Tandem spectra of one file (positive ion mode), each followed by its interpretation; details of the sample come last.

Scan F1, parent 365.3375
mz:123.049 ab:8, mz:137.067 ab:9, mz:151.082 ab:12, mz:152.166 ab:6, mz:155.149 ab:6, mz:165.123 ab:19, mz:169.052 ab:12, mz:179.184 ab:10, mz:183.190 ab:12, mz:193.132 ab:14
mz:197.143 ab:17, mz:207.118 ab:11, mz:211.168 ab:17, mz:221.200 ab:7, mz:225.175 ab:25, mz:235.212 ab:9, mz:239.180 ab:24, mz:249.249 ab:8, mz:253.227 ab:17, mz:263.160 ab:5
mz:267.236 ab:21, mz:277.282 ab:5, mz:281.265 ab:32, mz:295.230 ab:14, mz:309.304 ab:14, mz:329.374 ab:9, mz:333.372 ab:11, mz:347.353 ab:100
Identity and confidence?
Composition C24H45O2+; not identified further. This scan alone may not settle the call. Some main peaks are unassigned, so the spectrum may be mixed. RT = 36.8 min

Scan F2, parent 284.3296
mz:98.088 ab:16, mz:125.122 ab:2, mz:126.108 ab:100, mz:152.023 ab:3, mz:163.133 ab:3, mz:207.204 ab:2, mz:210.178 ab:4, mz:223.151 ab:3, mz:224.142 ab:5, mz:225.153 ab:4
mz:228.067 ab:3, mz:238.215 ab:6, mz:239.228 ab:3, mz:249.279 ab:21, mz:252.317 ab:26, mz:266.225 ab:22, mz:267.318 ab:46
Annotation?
Best ion formula, uncertain: C19H42N+. Some main peaks are unassigned, so the spectrum may be mixed. RT = 37.5 min

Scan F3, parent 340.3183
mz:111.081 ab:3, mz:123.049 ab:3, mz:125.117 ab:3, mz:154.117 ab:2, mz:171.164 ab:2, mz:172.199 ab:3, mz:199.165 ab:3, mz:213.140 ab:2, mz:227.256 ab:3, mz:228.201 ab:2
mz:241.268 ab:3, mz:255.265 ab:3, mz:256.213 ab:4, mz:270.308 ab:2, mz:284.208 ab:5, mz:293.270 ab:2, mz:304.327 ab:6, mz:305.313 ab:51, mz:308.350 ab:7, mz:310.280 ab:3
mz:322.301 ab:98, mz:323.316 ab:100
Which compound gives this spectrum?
Best ion formula, uncertain: C21H42NO2+. Some main peaks are unassigned, so the spectrum may be mixed. RT = 37.8 min

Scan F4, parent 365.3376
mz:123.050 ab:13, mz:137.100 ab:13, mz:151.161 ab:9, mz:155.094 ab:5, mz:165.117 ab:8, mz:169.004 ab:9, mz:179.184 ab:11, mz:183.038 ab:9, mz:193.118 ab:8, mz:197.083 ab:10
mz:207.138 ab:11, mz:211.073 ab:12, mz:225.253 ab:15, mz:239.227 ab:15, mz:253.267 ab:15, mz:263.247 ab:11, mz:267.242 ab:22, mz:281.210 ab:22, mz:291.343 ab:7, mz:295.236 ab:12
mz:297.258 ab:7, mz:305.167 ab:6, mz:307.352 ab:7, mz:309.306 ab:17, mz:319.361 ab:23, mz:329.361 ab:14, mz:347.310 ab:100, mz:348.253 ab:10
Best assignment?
Composition C24H45O2+; not identified further. This scan alone may not settle the call. Some main peaks are unassigned, so the spectrum may be mixed. RT = 38.0 min

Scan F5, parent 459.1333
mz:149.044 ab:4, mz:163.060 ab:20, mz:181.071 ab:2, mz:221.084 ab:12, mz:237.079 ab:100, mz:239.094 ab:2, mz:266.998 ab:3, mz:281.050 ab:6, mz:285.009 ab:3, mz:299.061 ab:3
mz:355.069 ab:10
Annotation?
Tentative formulas, best first: C20H24N2NaO9+ (score 0.08, explains 100%). RT = 38.1 min

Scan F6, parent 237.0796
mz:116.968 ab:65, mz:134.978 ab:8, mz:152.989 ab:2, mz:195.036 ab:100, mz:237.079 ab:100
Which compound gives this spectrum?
Probably not a sample metabolite as such: calcium adduct ion, CaC8H21O3S+. RT = 38.6 min

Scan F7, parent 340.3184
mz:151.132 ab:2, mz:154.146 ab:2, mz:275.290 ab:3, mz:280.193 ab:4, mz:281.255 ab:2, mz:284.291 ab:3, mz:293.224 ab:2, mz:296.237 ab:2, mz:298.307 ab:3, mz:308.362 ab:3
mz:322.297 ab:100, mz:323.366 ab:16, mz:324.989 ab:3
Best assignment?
Composition C21H42NO2+; not identified further. This scan alone may not settle the call. Some main peaks are unassigned, so the spectrum may be mixed. RT = 38.8 min

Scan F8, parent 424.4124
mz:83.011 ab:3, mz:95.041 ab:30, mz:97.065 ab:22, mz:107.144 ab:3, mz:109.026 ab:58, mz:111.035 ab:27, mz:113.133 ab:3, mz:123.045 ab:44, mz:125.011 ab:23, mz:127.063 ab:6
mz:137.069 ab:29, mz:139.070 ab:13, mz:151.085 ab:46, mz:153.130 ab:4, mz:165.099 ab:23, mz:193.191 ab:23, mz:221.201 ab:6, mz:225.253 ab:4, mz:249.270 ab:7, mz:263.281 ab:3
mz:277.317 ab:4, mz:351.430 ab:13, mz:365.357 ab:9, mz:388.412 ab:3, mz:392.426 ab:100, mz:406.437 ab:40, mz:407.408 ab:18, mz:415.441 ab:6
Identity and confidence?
Best ion formula, uncertain: C27H54NO2+. Some main peaks are unassigned, so the spectrum may be mixed. RT = 39.5 min

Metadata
Organism: Homo sapiens
MS platform: LTQ Orbitrap Velos
Study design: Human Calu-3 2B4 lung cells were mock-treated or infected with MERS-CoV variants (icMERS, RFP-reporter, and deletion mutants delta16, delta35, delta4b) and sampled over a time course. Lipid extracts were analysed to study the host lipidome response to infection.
Method: lipidomics, positive mode
Material: Calu-3 2B4 cells
Time: 0 hours
Treatment: MERS-CoV delta35 mutant infection
Title: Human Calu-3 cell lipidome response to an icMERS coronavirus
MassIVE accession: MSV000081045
